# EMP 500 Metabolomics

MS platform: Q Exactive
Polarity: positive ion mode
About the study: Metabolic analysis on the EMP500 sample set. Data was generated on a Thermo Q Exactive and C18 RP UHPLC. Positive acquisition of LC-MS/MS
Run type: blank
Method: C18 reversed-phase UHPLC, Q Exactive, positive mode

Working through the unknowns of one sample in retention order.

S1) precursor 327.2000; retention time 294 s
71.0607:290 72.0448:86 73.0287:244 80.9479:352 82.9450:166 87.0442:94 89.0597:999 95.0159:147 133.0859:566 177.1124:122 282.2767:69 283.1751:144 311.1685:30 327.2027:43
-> [M+H]+ of C14H30O8, probably heptaethylene glycol, OCCOCCOCCOCCOCCOCCOCCO.
Fragment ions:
  m/z 73.0287 C3H5O2+
  m/z 87.0442 C4H7O2+
  m/z 89.0597 C4H9O2+ (*CCOCCO)
  m/z 133.0859 C6H13O3+ (*CCOCCOCCO)
  m/z 177.1124 C8H17O4+ (*CCOCCOCCOCCO)
  m/z 283.1751 C12H27O7+ (C2H4O lost)
  m/z 327.2027 precursor
Structure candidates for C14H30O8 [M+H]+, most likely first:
  heptaethylene glycol, OCCOCCOCCOCCOCCOCCOCCO: 0.70
  not listed: 0.30

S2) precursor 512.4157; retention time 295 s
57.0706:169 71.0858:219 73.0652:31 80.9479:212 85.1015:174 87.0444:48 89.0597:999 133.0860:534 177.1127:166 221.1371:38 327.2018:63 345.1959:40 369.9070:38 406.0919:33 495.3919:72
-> [M+NH4]+ of C26H54O8; probably Dodecylheptaglycol, CCCCCCCCCCCCOCCOCCOCCOCCOCCOCCOCCO or a near isomer. Likely class: Organooxygen compounds.
Fragment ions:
  m/z 57.0706 C4H9+
  m/z 71.0858 C5H11+
  m/z 85.1015 C6H13+
  m/z 87.0444 C4H7O2+
  m/z 89.0597 C4H9O2+
  m/z 133.0860 C6H13O3+
  m/z 177.1127 C8H17O4+
  m/z 327.2018 C14H31O8+
Structure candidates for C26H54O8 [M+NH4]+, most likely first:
  Dodecylheptaglycol, CCCCCCCCCCCCOCCOCCOCCOCCOCCOCCOCCO: 0.71
  not listed: 0.29

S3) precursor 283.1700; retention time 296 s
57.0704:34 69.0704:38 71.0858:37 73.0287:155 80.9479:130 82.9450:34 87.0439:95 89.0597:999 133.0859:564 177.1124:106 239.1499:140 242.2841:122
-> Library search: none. Formula: undetermined. Fragments with one fitting formula: 133.0859 C6H13O3+, 89.0597 C4H9O2+, 87.0439 C4H7O2+, 73.0287 C3H5O2+. Commonly read as 133.0859 (polyethylene glycol unit), 89.0597 (polyethylene glycol unit), though other structures fit.

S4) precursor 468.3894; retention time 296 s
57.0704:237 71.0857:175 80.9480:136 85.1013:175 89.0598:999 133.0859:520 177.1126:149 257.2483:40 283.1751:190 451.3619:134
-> [M+NH4]+ of C24H50O7; a weak lead is Hexaethylene glycol monododecyl ether, CCCCCCCCCCCCOCCOCCOCCOCCOCCOCCO or something close to it. Likely class: Organooxygen compounds.
Fragment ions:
  m/z 57.0704 C4H9+
  m/z 71.0857 C5H11+
  m/z 85.1013 C6H13+
  m/z 257.2483 C16H33O2+
  m/z 283.1751 C12H27O7+
  m/z 451.3619 C24H51O7+ (NH3 lost)
Structure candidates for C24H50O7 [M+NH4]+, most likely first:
  Hexaethylene glycol monododecyl ether, CCCCCCCCCCCCOCCOCCOCCOCCOCCOCCO: 0.56
  not listed: 0.44

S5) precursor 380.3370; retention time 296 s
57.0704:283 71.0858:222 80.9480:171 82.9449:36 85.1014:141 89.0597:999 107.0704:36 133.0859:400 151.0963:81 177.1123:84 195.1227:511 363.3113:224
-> [M+NH4]+ of C20H42O5; probably 3,6,9,12-Tetraoxatetracosan-1-ol, CCCCCCCCCCCCOCCOCCOCCOCCO or a near isomer. Likely class: Organooxygen compounds.
Fragment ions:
  m/z 57.0704 C4H9+
  m/z 71.0858 C5H11+
  m/z 85.1014 C6H13+
  m/z 151.0963 C6H15O4+
  m/z 195.1227 C8H19O5+
  m/z 363.3113 C20H43O5+ (NH3 lost)
Structure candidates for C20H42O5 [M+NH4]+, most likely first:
  3,6,9,12-Tetraoxatetracosan-1-ol, CCCCCCCCCCCCOCCOCCOCCOCCO: 0.79
  2-[2-[2-[2-(5-methylundecoxy)ethoxy]ethoxy]ethoxy]ethanol, CCCCCCC(C)CCCCOCCOCCOCCOCCO: 0.05
  not listed: 0.16

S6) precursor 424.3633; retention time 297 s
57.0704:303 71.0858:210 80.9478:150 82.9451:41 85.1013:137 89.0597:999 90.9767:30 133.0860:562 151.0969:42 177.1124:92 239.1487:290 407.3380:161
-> [M+NH4]+ of C22H46O6; a weak lead is Laureth-5, CCCCCCCCCCCCOCCOCCOCCOCCOCCO or something close to it.
Fragment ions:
  m/z 57.0704 C4H9+
  m/z 71.0858 C5H11+
  m/z 85.1013 C6H13+
  m/z 151.0969 C6H15O4+
  m/z 239.1487 C10H23O6+
  m/z 407.3380 C22H47O6+ (NH3 lost)
Structure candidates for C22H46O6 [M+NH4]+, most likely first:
  Laureth-5, CCCCCCCCCCCCOCCOCCOCCOCCOCCO: 0.68
  CCCCCC(C)CCCCCOCCOCCOCCOCCOCCO: 0.07
  CCCCCCCCC(C)CCOCCOCCOCCOCCOCCO: 0.06
  CCCCCCC(C)CCCCOCCOCCOCCOCCOCCO: 0.03
  not listed: 0.16

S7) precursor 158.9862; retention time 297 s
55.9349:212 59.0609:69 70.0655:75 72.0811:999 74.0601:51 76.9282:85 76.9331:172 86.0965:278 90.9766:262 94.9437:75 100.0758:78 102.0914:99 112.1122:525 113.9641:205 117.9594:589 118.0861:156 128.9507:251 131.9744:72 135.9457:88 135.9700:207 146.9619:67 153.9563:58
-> Likely inorganic or metal-containing ion. A better scan would help confirm this.

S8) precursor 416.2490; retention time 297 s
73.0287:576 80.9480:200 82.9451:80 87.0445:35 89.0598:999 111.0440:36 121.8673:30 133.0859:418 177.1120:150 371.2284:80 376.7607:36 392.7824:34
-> C17H38NO10+; most likely C17H34O10 as [M+NH4]+. No structure assigned.
Fragment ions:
  m/z 73.0287 C3H5O2+
  m/z 89.0598 C4H9O2+
  m/z 133.0859 C6H13O3+
  m/z 177.1120 C8H17O4+
  m/z 371.2284 C16H35O9+ (CH3NO lost)
Structure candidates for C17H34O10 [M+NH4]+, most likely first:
  O=COCCOCCOCCOCCOCCOCCOCCOCCO (in silico): 0.21
  not listed: 0.79

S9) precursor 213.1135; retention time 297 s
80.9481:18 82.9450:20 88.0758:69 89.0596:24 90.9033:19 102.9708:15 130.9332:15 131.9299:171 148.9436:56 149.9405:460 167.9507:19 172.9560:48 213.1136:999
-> Likely inorganic or metal-containing ion. A better scan would help confirm this.

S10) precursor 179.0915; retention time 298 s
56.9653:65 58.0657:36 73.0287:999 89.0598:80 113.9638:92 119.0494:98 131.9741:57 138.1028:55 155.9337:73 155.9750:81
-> Tentative composition C7H15O5+.
Fragment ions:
  m/z 73.0287 C3H5O2+
  m/z 89.0598 C4H9O2+ (C3H6O3 lost)
Structure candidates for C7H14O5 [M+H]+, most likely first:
  2-[2-(2-hydroxyethoxy)ethoxy]ethyl formate, O=COCCOCCOCCO: 0.40
  not listed: 0.60

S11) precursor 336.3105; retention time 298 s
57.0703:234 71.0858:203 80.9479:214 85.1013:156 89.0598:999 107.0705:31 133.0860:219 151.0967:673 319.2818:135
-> [M+NH4]+ of C18H38O4; a weak lead is Triethylene Glycol Monododecyl Ether, CCCCCCCCCCCCOCCOCCOCCO or something close to it. Likely class: Organooxygen compounds.
Fragment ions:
  m/z 57.0703 C4H9+
  m/z 71.0858 C5H11+
  m/z 85.1013 C6H13+
  m/z 151.0967 C6H15O4+
Structure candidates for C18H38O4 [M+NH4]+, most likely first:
  Triethylene Glycol Monododecyl Ether, CCCCCCCCCCCCOCCOCCOCCO: 0.70
  2-[2-[2-(10-methylundecoxy)ethoxy]ethoxy]ethanol, CC(C)CCCCCCCCCOCCOCCOCCO: 0.06
  2-[2-[2-(3-methylundecoxy)ethoxy]ethoxy]ethanol, CCCCCCCCC(C)CCOCCOCCOCCO: 0.05
  2-[2-[2-(9-methylundecoxy)ethoxy]ethoxy]ethanol, CCC(C)CCCCCCCCOCCOCCOCCO: 0.04
  2-[2-[2-(5-methylundecoxy)ethoxy]ethoxy]ethanol, CCCCCCC(C)CCCCOCCOCCOCCO: 0.03
  not listed: 0.12

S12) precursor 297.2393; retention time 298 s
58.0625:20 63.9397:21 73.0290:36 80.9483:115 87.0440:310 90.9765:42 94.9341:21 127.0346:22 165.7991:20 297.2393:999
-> [M+Na]+ of C16H34O3; probably 2-(2-dodecoxyethoxy)ethanol, CCCCCCCCCCCCOCCOCCO or a near isomer. Another ion of the same compound would help confirm this.
Fragment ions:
  m/z 73.0290 C3H5O2+
  m/z 87.0440 C4H7O2+
  m/z 297.2393 precursor

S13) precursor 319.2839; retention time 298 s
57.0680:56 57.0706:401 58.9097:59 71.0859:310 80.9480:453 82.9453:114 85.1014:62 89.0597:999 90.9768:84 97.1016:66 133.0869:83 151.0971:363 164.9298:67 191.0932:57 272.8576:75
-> [M+H]+ of C18H38O4; probably Triethylene Glycol Monododecyl Ether, CCCCCCCCCCCCOCCOCCOCCO or a near isomer.
Fragment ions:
  m/z 57.0706 C4H9+
  m/z 71.0859 C5H11+
  m/z 85.1014 C6H13+
  m/z 97.1016 C7H13+
  m/z 151.0971 C6H15O4+
Structure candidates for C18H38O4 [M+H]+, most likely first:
  Triethylene Glycol Monododecyl Ether, CCCCCCCCCCCCOCCOCCOCCO: 0.70
  not listed: 0.30

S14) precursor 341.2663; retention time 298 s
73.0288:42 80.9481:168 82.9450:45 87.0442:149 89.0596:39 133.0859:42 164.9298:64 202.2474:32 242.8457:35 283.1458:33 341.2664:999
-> Ion formula C18H38NaO4+; adduct and structure open. Another ion of the same compound would help confirm this.

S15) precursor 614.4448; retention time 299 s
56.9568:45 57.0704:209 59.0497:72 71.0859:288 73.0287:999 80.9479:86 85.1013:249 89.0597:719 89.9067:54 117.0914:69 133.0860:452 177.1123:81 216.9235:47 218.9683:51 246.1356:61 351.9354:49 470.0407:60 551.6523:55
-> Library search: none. Formula candidates: C30H64NO11+, score 0.22. Fragments with one fitting formula: 133.0860 C6H13O3+, 117.0914 C6H13O2+, 89.0597 C4H9O2+, 85.1013 C6H13+, 73.0287 C3H5O2+, 71.0859 C5H11+, 59.0497 C3H7O+, 57.0704 C4H9+. Commonly read as 133.0860 (polyethylene glycol unit), 89.0597 (polyethylene glycol unit), though other structures fit.

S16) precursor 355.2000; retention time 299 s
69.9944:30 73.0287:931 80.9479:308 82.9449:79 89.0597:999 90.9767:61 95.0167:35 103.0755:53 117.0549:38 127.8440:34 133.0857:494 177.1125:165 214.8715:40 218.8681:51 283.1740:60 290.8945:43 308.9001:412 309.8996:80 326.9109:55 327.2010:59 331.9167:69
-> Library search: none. Formula: undetermined. Fragments with one fitting formula: 133.0857 C6H13O3+, 103.0755 C5H11O2+, 89.0597 C4H9O2+, 73.0287 C3H5O2+. Commonly read as 133.0857 (polyethylene glycol unit), 89.0597 (polyethylene glycol unit), though other structures fit.

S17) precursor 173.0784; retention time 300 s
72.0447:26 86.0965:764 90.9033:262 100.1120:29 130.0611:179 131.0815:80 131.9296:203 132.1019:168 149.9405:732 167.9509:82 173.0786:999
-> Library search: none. Formula: undetermined. Fragments with one fitting formula: 131.0815 C5H11N2O2+.

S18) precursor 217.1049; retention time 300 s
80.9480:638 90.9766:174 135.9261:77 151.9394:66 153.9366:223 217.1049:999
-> Likely inorganic or metal-containing ion.

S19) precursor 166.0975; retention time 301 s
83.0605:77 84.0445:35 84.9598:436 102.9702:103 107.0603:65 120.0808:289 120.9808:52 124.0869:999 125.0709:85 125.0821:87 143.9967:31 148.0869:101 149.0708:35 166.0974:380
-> C8H12N3O+; most likely C8H11N3O as [M+H]+. No structure assigned.
Fragment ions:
  m/z 83.0605 C4H7N2+ (C4H5NO lost)
  m/z 107.0603 C6H7N2+ (C2H5NO lost)
  m/z 124.0869 C6H10N3+ (C2H2O lost)
  m/z 125.0709 C6H9N2O+ (C2H3N lost)
  m/z 148.0869 C8H10N3+ (H2O lost)
  m/z 166.0974 precursor

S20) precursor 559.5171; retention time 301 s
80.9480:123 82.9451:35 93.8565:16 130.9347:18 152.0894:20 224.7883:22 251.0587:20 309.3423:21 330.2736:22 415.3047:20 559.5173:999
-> Likely inorganic or metal-containing ion. A better scan would help confirm this.

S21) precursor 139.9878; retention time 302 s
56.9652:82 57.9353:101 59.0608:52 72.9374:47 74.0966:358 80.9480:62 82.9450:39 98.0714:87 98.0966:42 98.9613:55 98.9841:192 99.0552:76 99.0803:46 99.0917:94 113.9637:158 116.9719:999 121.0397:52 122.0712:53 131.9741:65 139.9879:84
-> Likely inorganic or metal-containing ion. A better scan would help confirm this.

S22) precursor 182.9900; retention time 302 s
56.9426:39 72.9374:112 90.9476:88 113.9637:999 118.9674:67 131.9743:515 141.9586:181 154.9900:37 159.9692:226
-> Likely inorganic or metal-containing ion.
